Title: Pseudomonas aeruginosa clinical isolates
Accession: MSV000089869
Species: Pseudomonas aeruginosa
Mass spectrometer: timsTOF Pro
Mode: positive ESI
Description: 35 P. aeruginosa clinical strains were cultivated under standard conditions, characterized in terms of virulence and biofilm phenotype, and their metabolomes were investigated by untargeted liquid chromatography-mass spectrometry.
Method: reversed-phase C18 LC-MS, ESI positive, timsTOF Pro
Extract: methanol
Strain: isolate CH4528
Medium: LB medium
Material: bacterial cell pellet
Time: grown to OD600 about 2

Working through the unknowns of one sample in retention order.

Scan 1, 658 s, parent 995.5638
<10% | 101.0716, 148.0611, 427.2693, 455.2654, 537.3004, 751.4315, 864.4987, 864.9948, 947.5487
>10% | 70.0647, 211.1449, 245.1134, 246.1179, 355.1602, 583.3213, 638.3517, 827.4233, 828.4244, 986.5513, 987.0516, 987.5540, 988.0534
Low-mass fragments fit 101.0716 C4H9N2O+, 70.0647 C4H8N+. Often a marker: 70.0647 (proline immonium); isomers are possible.

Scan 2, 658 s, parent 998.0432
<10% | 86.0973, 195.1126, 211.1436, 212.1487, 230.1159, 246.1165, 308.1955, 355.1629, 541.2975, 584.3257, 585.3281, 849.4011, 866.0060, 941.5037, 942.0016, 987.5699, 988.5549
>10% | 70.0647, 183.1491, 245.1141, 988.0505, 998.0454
Low-mass fragments fit 70.0647 C4H8N+. Often a marker: 70.0647 (proline immonium); isomers are possible.

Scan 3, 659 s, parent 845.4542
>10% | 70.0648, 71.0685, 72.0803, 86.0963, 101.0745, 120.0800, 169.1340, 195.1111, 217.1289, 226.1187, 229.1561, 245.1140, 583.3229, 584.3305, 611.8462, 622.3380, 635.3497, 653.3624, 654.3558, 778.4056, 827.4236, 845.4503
Low-mass fragments fit 169.1340 C9H17N2O+, 86.0963 C5H12N+, 72.0803 C4H10N+, 70.0648 C4H8N+. Often a marker: 86.0963 (leucine or isoleucine immonium), 70.0648 (proline immonium); isomers are possible.

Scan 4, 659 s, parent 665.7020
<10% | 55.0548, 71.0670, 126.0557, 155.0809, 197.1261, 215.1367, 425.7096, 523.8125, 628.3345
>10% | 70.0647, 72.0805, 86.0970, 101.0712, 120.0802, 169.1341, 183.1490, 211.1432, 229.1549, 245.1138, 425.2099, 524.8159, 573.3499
Low-mass fragments fit 169.1341 C9H17N2O+, 126.0557 C6H8NO2+, 101.0712 C4H9N2O+, 86.0970 C5H12N+, 72.0805 C4H10N+, 70.0647 C4H8N+, 55.0548 C4H7+. Often a marker: 70.0647 (proline immonium); isomers are possible.

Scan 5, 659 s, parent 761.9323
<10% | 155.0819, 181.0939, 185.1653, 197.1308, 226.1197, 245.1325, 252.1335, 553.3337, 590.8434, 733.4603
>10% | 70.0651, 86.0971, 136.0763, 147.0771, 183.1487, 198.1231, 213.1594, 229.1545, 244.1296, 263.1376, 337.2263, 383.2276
Low-mass fragments fit 155.0819 C7H11N2O2+, 147.0771 C5H11N2O3+, 136.0763 C8H10NO+, 86.0971 C5H12N+, 70.0651 C4H8N+. Often a marker: 86.0971 (leucine or isoleucine immonium), 70.0651 (proline immonium); isomers are possible.

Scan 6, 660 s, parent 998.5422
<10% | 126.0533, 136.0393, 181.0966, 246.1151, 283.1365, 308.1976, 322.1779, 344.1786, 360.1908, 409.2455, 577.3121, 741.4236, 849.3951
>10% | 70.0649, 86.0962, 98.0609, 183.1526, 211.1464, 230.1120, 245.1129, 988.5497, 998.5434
Low-mass fragments fit 86.0962 C5H12N+, 70.0649 C4H8N+. Often a marker: 86.0962 (leucine or isoleucine immonium), 70.0649 (proline immonium); isomers are possible.

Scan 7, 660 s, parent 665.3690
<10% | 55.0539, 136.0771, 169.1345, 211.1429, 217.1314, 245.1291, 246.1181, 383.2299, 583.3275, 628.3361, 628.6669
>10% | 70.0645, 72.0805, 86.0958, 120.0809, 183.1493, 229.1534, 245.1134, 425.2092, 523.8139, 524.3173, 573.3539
Low-mass fragments fit 120.0809 C8H10N+, 72.0805 C4H10N+, 55.0539 C4H7+.

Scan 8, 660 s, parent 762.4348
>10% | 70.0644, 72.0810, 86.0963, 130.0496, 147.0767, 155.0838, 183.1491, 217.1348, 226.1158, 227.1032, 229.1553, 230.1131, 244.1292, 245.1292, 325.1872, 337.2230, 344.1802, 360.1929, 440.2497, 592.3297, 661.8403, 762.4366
Low-mass fragments fit 147.0767 C5H11N2O3+, 130.0496 C5H8NO3+, 86.0963 C5H12N+, 72.0810 C4H10N+. Often a marker: 86.0963 (leucine or isoleucine immonium); isomers are possible.

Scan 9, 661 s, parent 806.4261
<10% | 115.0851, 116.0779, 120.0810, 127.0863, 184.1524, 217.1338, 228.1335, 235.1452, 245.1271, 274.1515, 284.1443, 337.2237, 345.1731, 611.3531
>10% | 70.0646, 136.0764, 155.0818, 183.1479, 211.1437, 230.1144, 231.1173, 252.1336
Best ion formula, uncertain: C45H56N7O7+. A better scan would help confirm this. Estimated probability 0.80.
Fragment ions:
- 70.0646: C4H8N+
- 120.0810: C8H10N+
- 127.0863: C6H11N2O+
- 136.0764: C8H10NO+
- 155.0818: C7H11N2O2+
- 211.1437: C11H19N2O2+
- 217.1338: C13H17N2O+
- 235.1452: C13H19N2O2+
- 274.1515: C10H20N5O4+
- 284.1443: C21H18N+

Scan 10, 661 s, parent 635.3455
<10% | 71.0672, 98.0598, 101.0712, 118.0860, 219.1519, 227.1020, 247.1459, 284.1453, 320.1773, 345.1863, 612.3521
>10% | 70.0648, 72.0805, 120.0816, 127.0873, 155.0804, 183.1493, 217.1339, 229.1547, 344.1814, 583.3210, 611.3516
Low-mass fragments fit 127.0873 C6H11N2O+, 118.0860 C5H12NO2+, 101.0712 C4H9N2O+, 98.0598 C5H8NO+, 72.0805 C4H10N+, 70.0648 C4H8N+. Often a marker: 70.0648 (proline immonium); isomers are possible.

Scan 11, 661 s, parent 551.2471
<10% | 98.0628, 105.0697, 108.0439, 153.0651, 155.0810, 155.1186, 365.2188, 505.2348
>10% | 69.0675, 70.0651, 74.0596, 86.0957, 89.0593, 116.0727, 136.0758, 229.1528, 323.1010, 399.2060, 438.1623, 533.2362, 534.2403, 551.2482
Best ion formula, uncertain: C24H35N6O9+. The call may need more than this one scan. Estimated probability 0.53.
Chance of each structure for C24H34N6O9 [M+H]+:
- CC(NC(=O)C1CCCN1C(=O)C(CC(N)=O)NC(=O)C(Cc1ccc(O)cc1)NC(=O)C(N)CO)C(=O)O (in silico) 0.10
- something else 0.90
Fragment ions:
- 70.0651: C4H8N+
- 74.0596: C3H8NO+
- 86.0957: C5H12N+
- 89.0593: C4H9O2+
- 105.0697: C8H9+
- 108.0439: C6H6NO+
- 136.0758: C8H10NO+
- 153.0651: C7H9N2O2+
- 155.0810: C7H11N2O2+
- 155.1186: C8H15N2O+
- 323.1010: C15H17NO7+•
- 438.1623: C18H24N5O8+
- 533.2362: C24H33N6O8+
- 551.2482: C24H35N6O9+ (precursor)

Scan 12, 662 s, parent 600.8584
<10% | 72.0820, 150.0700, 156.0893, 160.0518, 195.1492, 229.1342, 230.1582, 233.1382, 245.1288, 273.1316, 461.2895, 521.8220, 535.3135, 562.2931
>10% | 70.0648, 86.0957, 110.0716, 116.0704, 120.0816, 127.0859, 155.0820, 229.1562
Low-mass fragments fit 155.0820 C7H11N2O2+, 116.0704 C5H10NO2+, 110.0716 C5H8N3+, 70.0648 C4H8N+. Often a marker: 110.0716 (histidine immonium), 70.0648 (proline immonium); isomers are possible.

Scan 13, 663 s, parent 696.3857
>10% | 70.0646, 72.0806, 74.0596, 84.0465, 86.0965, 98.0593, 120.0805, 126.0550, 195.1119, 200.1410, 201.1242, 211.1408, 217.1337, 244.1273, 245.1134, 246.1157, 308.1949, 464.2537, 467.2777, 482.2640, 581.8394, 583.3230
Low-mass fragments fit 126.0550 C6H8NO2+, 120.0805 C8H10N+, 86.0965 C5H12N+, 74.0596 C3H8NO+, 72.0806 C4H10N+, 70.0646 C4H8N+. Often a marker: 86.0965 (leucine or isoleucine immonium), 70.0646 (proline immonium); isomers are possible.

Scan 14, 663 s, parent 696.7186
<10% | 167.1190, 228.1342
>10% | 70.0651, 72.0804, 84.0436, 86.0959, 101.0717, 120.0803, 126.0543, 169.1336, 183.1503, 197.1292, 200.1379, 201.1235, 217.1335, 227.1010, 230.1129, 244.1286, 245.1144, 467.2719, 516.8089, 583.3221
Low-mass fragments fit 169.1336 C9H17N2O+, 120.0803 C8H10N+, 101.0717 C4H9N2O+, 86.0959 C5H12N+, 72.0804 C4H10N+, 70.0651 C4H8N+. Often a marker: 120.0803 (phenylalanine immonium), 86.0959 (leucine or isoleucine immonium), 70.0651 (proline immonium); isomers are possible.

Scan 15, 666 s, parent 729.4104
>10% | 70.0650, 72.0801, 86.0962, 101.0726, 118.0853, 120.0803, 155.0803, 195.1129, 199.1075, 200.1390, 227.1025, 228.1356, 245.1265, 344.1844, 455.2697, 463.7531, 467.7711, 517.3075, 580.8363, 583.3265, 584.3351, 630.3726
Low-mass fragments fit 120.0803 C8H10N+, 86.0962 C5H12N+, 70.0650 C4H8N+. Often a marker: 120.0803 (phenylalanine immonium), 86.0962 (leucine or isoleucine immonium), 70.0650 (proline immonium); isomers are possible.

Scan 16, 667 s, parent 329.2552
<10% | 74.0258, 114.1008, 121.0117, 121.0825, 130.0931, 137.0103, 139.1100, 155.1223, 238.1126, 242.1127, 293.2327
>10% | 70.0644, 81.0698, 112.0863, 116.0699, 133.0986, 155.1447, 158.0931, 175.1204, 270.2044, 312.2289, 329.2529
Neutral losses: NH3 to 312.2289. Low-mass fragments fit 81.0698 C6H9+.

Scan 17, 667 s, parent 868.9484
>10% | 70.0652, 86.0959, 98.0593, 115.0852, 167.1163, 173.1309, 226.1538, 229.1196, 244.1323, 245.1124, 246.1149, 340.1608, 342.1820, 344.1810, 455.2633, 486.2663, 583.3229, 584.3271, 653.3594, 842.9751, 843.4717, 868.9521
Low-mass fragments fit 86.0959 C5H12N+, 70.0652 C4H8N+. Often a marker: 86.0959 (leucine or isoleucine immonium), 70.0652 (proline immonium); isomers are possible.

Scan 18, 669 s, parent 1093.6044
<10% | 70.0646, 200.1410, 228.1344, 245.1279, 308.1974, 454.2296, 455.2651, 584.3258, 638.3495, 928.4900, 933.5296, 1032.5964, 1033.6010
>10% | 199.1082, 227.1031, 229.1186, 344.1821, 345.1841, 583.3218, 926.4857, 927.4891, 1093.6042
Low-mass fragments fit 70.0646 C4H8N+.

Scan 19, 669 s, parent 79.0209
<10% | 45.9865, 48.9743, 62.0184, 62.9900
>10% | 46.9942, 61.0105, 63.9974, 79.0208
Likely Dimethyl sulfoxide, C[S+](C)[O-] (C2H6OS, [M+H]+). Estimated probability 0.78.
Chance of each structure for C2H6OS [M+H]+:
- Dimethyl sulfoxide, C[S+](C)[O-] 0.78
- something else 0.22
Fragment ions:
- 46.9942: CH3S+
- 48.9743: HOS+
- 61.0105: C2H5S+
- 62.9900: CH3OS+
- 79.0208: C2H7OS+ (precursor)

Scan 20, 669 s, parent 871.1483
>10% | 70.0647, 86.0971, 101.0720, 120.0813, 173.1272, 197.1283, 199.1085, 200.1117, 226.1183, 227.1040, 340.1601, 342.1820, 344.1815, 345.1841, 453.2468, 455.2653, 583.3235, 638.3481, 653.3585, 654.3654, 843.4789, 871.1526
Low-mass fragments fit 120.0813 C8H10N+, 86.0971 C5H12N+, 70.0647 C4H8N+. Often a marker: 120.0813 (phenylalanine immonium), 86.0971 (leucine or isoleucine immonium), 70.0647 (proline immonium); isomers are possible.

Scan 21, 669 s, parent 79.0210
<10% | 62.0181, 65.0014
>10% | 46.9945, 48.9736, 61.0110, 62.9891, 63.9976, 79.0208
Likely Dimethyl sulfoxide, C[S+](C)[O-] (C2H6OS, [M+H]+). Estimated probability 0.78.
Chance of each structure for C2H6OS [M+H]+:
- Dimethyl sulfoxide, C[S+](C)[O-] 0.78
- something else 0.22
Fragment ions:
- 46.9945: CH3S+
- 48.9736: HOS+
- 61.0110: C2H5S+
- 62.9891: CH3OS+
- 79.0208: C2H7OS+ (precursor)

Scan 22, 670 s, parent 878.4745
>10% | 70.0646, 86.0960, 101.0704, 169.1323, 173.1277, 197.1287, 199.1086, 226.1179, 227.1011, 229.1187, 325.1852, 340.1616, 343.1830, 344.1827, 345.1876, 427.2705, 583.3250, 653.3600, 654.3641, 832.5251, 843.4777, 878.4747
Low-mass fragments fit 86.0960 C5H12N+, 70.0646 C4H8N+. Often a marker: 86.0960 (leucine or isoleucine immonium), 70.0646 (proline immonium); isomers are possible.
